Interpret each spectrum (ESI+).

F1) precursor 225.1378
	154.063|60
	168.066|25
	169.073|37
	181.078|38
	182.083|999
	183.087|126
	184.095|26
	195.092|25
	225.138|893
Ion formula probably C15H17N2+. Another ion of the same compound would help confirm this. Retention 169 s.
Peak assignments: 225.138 C15H17N2+ (precursor) | 182.083 C12H10N2+•

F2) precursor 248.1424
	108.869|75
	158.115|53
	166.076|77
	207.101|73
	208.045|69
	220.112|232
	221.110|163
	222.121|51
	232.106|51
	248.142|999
Ion formula probably C18H18N+. Another ion of the same compound would help confirm this. Retention 176 s.

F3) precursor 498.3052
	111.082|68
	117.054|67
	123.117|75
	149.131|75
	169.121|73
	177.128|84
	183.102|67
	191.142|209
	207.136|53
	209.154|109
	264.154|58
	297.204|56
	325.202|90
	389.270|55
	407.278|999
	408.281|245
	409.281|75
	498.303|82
By mass alone: 149.131 C11H17+, 123.117 C9H15+, 117.054 C5H9O3+. Retention 179 s.

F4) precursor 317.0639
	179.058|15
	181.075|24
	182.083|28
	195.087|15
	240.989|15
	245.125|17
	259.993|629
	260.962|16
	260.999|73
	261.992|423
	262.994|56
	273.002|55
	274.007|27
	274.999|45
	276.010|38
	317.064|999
Ion C16H18BrN2+, likely [M+H]+ of C16H17BrN2; structure open. This scan alone may not settle the call. Retention 180 s.
Peak assignments: 317.064 C16H18BrN2+ (precursor) | 273.002 C13H10BrN2+ | 259.993 C12H9BrN2+•

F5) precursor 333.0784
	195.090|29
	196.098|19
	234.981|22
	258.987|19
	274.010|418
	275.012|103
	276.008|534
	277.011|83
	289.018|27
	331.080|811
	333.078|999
Likely metal adduct ion. Retention 181 s.

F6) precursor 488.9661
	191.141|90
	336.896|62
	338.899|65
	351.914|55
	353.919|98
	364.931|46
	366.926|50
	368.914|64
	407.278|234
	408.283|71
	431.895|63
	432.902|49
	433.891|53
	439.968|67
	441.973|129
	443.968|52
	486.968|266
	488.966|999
Precursor loses C4H8 to 432.902. Retention 184 s.

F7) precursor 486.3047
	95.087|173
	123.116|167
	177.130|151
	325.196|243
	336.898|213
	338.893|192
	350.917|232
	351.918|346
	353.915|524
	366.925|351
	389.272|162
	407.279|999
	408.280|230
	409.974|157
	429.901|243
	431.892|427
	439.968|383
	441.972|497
Ion formula probably C25H44NO8+. Much of the strong signal is not assigned to this ion. Retention 185 s.

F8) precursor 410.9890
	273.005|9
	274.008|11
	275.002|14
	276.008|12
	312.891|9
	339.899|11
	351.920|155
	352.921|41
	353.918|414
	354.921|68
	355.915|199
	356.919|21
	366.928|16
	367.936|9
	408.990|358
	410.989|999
Likely inorganic or metal-containing ion. Retention 193 s.

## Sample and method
Source: Alcyonacea (coral)
Mass spectrometer: maXis 4G
Preparation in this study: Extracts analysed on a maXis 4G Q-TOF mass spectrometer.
Sample metadata: method: maXis 4G, LC-MS/MS; material: coral extract
Data set: SIO coral
MassIVE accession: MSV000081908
